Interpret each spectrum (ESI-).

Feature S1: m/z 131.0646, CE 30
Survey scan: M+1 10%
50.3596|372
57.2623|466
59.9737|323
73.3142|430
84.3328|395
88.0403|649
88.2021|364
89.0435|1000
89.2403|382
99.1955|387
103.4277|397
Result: Best ion formula, uncertain: C4H8N3O2-. The selected precursor is its M+1 isotope peak. RT = 7.0 min

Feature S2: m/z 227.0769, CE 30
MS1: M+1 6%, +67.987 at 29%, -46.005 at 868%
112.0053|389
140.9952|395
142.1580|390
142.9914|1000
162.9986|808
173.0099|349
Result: Ion formula C7H15O8-; adduct and structure open. A better scan would help confirm this. Some main peaks are unassigned, so the spectrum may be mixed. RT = 6.4 min

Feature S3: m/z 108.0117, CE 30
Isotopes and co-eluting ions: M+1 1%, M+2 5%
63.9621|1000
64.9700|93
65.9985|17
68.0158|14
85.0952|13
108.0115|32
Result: Likely formula C2H7NO2S ([M-H]-, ion C2H6NO2S-). A better scan would help confirm this. RT = 7.0 min.
Candidates for C2H7NO2S [M-H]-, with the chance of each: Hypotaurine, NCCS(=O)O (0.36); N-methylmethanesulfonamide, CNS(C)(=O)=O (0.05); other (0.59)

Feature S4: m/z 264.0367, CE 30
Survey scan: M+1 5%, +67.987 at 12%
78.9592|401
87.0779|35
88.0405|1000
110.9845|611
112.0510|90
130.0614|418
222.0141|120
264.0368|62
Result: Ranked ion formulas (unconfirmed): C7H11N3O6P-, score 0.09. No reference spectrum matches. RT = 7.0 min

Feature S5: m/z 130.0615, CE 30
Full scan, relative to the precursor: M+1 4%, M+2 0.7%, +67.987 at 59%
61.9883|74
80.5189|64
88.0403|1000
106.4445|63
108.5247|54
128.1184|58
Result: Likely formula C4H9N3O2 ([M-H]-, ion C4H8N3O2-). Class: Carboxylic acids and derivatives. RT = 6.9 min.
Candidates for C4H9N3O2 [M-H]-, with the chance of each: Creatine, CN(CC(=O)O)C(=N)N (0.24); 2-carbamimidamidopropanoic acid, CC(NC(=N)N)C(=O)O (0.12); other (0.64)

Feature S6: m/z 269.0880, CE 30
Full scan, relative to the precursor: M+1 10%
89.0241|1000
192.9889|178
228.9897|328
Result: Losses from the precursor: C6H12O6 to 89.0241. Best ion formula, uncertain: C9H17O9-. RT = 6.5 min

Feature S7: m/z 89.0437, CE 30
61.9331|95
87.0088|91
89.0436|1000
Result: Best ion formula, uncertain: C3H6NO2-. The selected precursor is its M+1 isotope peak. The spectrum may be mixed. RT = 6.9 min

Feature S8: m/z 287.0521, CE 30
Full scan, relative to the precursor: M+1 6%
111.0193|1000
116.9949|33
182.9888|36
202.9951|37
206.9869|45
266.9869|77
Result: Losses from the precursor: C6H8O6 to 111.0193. Likely formula C10H12N2O8 ([M-H]-, ion C10H11N2O8-). RT = 7.0 min.
Candidates for C10H12N2O8 [M-H]-, with the chance of each: Orotidine, O=C(O)c1cc(=O)[nH]c(=O)n1C1OC(CO)C(O)C1O (0.19); other (0.81)

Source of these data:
Acquired on: Thermo Q Exactive HF hybrid Orbitrap
Run type: pooled QC
This injection: chromatography: HILIC; XBridge BEH Amide (100 x 2.1mm,2.5um); material: HEK cells
Title: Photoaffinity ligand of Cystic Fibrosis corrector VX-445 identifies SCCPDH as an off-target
